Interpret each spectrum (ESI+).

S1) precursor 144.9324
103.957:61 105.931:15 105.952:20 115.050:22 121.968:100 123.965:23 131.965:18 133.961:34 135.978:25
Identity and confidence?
Likely inorganic or metal-containing ion. Confidence 0.80. RT 488 s.

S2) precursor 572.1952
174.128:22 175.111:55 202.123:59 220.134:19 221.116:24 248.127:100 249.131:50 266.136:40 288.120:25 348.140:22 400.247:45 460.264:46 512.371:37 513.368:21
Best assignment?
Best ion formula, uncertain: C25H34NO14+. This scan alone may not settle the call. Confidence 0.67. RT 489 s.
Peak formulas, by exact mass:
- 174.128: C12H16N+
- 175.111: C12H15O+
- 202.123: C13H16NO+
- 220.134: C13H18NO2+
- 221.116: C13H17O3+
- 248.127: C14H18NO3+

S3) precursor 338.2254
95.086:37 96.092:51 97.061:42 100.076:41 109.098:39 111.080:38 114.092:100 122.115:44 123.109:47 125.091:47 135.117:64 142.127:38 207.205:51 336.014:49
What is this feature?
Low-mass fragments fit 95.086 C7H11+. Formula: undetermined. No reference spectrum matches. RT 494 s.

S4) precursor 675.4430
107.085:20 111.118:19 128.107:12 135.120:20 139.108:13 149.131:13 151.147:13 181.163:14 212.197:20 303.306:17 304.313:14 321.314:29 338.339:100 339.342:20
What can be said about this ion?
Low-mass fragments fit 111.118 C8H15+. Formula: undetermined. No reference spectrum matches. RT 495 s.

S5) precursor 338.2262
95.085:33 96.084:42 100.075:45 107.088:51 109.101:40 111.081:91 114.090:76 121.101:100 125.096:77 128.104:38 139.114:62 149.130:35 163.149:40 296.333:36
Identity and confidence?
Low-mass fragments fit 139.114 C9H15O+, 107.088 C8H11+. Formula candidates: C14H32N3O6+ (score 0.09, explains 74%). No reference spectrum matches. RT 496 s.

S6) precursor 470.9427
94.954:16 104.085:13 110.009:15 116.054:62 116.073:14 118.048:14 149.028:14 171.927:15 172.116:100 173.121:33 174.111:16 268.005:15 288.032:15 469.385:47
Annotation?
Formula: undetermined. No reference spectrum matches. RT 500 s.

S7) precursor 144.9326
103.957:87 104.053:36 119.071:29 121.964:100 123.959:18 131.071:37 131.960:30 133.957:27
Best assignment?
Likely inorganic or metal-containing ion. Confidence 0.80. RT 503 s.

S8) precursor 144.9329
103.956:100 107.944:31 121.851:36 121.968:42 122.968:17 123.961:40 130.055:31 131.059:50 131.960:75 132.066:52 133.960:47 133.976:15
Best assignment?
Likely inorganic or metal-containing ion. This scan alone may not settle the call. Confidence 0.75. RT 505 s.

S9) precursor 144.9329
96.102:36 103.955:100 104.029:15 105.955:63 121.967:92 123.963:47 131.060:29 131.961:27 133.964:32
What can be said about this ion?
Likely inorganic or metal-containing ion. Confidence 0.80. RT 506 s.

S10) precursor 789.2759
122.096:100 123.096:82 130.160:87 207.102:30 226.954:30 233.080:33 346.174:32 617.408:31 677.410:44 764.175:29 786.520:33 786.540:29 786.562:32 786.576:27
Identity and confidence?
Low-mass fragments fit 130.160 C8H20N+. Formula: undetermined. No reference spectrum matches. RT 519 s.

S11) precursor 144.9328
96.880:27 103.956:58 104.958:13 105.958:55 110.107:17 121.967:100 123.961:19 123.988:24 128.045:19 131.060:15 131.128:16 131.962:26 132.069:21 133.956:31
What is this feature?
Likely inorganic or metal-containing ion. Confidence 0.80. RT 521 s.

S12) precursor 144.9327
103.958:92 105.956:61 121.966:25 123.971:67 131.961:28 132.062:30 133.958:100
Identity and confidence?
Likely inorganic or metal-containing ion. Confidence 0.80. RT 523 s.

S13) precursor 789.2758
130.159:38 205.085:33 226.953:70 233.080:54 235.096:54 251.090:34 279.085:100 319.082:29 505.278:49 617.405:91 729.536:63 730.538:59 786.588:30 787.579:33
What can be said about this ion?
Low-mass fragments fit 130.159 C8H20N+. Formula: undetermined. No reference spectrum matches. RT 523 s.

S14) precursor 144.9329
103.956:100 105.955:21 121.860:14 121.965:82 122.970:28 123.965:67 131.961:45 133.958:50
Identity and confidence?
Likely inorganic or metal-containing ion. Confidence 0.80. RT 524 s.

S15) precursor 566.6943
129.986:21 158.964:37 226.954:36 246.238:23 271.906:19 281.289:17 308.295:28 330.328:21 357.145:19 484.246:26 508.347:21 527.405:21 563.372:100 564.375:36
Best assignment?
Formula: undetermined. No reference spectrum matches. RT 526 s.

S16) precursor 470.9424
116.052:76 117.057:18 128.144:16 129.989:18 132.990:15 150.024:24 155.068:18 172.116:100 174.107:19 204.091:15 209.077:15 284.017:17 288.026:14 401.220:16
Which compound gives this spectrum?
Low-mass fragments fit 128.144 C8H18N+. Formula: undetermined. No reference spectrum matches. RT 537 s.

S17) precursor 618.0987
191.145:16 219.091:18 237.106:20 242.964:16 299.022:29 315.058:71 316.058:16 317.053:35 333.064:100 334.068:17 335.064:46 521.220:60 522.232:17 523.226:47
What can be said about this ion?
Best ion formula, uncertain: C29H27Cl3N3O6+. This scan alone may not settle the call. Confidence 0.71. RT 540 s.
Candidates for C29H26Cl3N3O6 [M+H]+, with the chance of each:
- CC(C)(O)c1onc(-c2c(Cl)cccc2Cl)c1COc1ccc(C2(O)CCN(c3ccc(C(=O)O)cn3)C2)c(Cl)c1: 13%
- CC(C)(O)c1onc(-c2cccc(Cl)c2Cl)c1COc1ccc(C2(O)CCN(c3ccc(C(=O)O)cn3)C2)c(Cl)c1: 11%
- something else: 76%
Peak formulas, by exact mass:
- 191.145: C13H19O+

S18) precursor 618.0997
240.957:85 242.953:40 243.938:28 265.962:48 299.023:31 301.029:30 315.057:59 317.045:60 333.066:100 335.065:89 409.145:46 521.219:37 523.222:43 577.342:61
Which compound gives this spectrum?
Best ion formula, uncertain: C29H27Cl3N3O6+. This scan alone may not settle the call. Confidence 0.72. RT 542 s.
Candidates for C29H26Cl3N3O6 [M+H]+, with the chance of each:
- CC(C)(O)c1onc(-c2c(Cl)cccc2Cl)c1COc1ccc(C2(O)CCN(c3ccc(C(=O)O)cn3)C2)c(Cl)c1: 13%
- CC(C)(O)c1onc(-c2cccc(Cl)c2Cl)c1COc1ccc(C2(O)CCN(c3ccc(C(=O)O)cn3)C2)c(Cl)c1: 11%
- something else: 76%

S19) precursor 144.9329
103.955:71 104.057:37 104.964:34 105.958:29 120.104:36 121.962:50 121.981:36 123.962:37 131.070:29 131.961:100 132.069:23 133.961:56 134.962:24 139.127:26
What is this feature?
Likely inorganic or metal-containing ion. This scan alone may not settle the call. Confidence 0.78. RT 542 s.

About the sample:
Mass spectrometer: maXis
Preparation in this study: Compounds diluted from 10 mM DMSO stock to 10 µM in methanol; Kinetex C18 column, 7 min water-acetonitrile gradient with 0.1% formic acid; maXis qTOF, positive ESI, data-dependent MS/MS.
Method: Bruker maXis qTOF, positive ESI, C18 reversed phase LC-MS/MS
Run type: standard
Title: NIH Natural Products Library
